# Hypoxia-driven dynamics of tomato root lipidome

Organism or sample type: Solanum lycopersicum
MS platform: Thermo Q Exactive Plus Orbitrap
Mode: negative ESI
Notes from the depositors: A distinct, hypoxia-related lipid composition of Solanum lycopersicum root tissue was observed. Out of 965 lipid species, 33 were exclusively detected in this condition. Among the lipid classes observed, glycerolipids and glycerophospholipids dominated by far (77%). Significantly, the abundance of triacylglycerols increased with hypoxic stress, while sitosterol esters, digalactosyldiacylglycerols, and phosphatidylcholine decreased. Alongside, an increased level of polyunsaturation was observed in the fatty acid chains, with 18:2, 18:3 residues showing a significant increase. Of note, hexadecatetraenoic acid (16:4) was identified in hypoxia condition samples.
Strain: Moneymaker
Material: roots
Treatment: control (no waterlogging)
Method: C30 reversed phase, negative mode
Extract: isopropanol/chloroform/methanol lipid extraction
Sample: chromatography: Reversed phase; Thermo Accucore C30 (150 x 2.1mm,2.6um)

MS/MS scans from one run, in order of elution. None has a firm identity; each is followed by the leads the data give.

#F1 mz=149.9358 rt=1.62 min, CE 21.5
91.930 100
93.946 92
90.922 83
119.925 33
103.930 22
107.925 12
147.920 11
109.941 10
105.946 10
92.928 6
Likely inorganic or metal-containing ion.

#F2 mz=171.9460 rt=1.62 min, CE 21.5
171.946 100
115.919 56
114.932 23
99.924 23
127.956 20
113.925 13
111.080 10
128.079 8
Likely inorganic or metal-containing ion.

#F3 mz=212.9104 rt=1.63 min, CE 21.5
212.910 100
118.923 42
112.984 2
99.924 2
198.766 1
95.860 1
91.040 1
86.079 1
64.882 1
Likely inorganic or metal-containing ion. This scan alone may not settle the call.
